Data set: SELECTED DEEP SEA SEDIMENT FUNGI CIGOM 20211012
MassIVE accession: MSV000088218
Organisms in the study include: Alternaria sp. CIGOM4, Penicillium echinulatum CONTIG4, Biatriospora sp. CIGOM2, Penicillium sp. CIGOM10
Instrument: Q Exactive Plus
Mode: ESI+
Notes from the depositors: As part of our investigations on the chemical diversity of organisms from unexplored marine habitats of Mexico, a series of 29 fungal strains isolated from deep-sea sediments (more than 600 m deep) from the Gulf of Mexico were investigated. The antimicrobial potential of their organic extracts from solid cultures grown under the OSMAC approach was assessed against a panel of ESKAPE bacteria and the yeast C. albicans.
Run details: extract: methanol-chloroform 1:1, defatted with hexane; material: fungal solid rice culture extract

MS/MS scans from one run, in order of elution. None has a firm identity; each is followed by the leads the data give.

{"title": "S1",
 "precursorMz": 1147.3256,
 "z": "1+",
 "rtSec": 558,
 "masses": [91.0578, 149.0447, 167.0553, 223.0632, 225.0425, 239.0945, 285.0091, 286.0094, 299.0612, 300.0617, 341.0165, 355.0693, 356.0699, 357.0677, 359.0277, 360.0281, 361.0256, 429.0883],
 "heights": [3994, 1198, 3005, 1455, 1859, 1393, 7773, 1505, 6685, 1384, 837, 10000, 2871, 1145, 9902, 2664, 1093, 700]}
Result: Likely siloxane background ion.

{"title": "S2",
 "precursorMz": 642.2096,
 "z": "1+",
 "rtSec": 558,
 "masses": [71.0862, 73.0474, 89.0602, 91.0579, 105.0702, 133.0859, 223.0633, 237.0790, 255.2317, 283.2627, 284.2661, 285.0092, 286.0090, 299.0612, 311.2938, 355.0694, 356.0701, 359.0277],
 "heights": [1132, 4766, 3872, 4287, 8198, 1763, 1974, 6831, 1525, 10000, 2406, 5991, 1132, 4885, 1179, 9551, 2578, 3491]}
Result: Low-mass fragments fit 133.0859 C6H13O3+, 105.0702 C8H9+, 89.0602 C4H9O2+.

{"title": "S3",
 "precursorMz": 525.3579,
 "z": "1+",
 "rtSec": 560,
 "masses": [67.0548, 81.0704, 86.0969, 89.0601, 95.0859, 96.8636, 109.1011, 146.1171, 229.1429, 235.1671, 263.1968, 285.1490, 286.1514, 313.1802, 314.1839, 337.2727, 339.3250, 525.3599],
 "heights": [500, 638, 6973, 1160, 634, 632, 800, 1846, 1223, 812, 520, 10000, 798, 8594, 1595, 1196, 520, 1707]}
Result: Low-mass fragments fit 109.1011 C8H13+, 95.0859 C7H11+, 89.0601 C4H9O2+, 86.0969 C5H12N+, 81.0704 C6H9+.

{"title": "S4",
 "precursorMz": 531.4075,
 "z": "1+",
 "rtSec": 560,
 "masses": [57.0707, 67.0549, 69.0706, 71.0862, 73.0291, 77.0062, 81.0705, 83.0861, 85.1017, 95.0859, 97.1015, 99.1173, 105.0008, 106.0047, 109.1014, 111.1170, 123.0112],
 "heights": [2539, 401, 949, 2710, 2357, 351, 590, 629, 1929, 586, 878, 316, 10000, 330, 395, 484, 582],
 "label": ["C4H9+", "C5H7+", "C5H9+", "C5H11+", "C3H5O2+", "", "C6H9+", "C6H11+", "C6H13+", "C7H11+", "C7H13+", "", "C3H5O2S+", "", "", "C8H15+", "C3H7O3S+"]}
Result: [M+H]+ of C30H58O5S; probably CCCCCCCCCCCCOC(=O)CCSCCC(=O)OCCCCCCC(O)CCCCC or a near isomer. Likely class: Carboxylic acids and derivatives.
Candidates for C30H58O5S [M+H]+, with the chance of each: Didodecyl 3,3'-sulphinylbispropionate, CCCCCCCCCCCCOC(=O)CC[S+]([O-])CCC(=O)OCCCCCCCCCCCC (0.30); CCCCCCCCCCCCOC(=O)CCSCCC(=O)OCCCCCCC(O)CCCCC (0.05); CCCCCCCCCCCCOC(=O)CCSCC(O)C(=O)OCCCCCCCCCCCC (0.04); CC(C)CCCCCCCCCOC(=O)CC[S+]([O-])CCC(=O)OCCCCCCCCCC(C)C (in silico) (0.03); CCCCCCCCCCCCOC(=O)CCSCCC(=O)OCCCCCCCCCCCCO (in silico) (0.03); something else (0.55)

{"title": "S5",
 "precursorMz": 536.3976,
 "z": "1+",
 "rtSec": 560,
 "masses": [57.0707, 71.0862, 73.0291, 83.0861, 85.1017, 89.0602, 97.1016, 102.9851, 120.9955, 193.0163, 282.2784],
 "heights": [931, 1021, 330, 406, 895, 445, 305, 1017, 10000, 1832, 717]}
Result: Tentative formulas, best first: C28H58NO6S+ (62% of fragment height). Low-mass fragments fit 85.1017 C6H13+.

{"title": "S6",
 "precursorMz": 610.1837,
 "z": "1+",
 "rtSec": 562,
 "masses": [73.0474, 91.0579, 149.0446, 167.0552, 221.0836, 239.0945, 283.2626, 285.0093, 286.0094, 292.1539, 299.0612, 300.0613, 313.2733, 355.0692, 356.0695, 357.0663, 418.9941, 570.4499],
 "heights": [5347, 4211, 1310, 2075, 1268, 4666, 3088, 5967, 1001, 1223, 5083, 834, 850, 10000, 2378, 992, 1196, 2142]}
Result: Likely siloxane background ion.

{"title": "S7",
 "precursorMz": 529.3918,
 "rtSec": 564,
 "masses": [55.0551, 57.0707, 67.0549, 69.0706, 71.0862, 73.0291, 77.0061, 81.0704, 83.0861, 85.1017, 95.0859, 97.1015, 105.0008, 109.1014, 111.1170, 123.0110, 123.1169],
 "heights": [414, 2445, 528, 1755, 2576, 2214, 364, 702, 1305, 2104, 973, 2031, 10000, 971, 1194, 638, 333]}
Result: Tentative formulas, best first: C30H57O5S+ (62% of fragment height). Top candidate: [M+H]+ of C30H56O5S. If C30H57O5S+: main product ions: 123.0110 C3H7O3S+, 111.1170 C8H15+, 109.1014 C8H13+, 105.0008 C3H5O2S+, 97.1015 C7H13+, 95.0859 C7H11+, 85.1017 C6H13+, 83.0861 C6H11+, 81.0704 C6H9+, 73.0291 C3H5O2+, 71.0862 C5H11+, 69.0706 C5H9+, 67.0549 C5H7+, 57.0707 C4H9+, 55.0551 C4H7+.

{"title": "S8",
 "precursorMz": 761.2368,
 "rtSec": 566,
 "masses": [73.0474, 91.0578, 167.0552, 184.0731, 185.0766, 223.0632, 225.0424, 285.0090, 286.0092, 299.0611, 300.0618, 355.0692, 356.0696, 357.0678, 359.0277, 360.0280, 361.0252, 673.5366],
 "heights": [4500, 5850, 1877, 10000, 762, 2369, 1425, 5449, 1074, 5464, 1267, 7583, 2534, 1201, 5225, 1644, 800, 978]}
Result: Likely siloxane background ion.
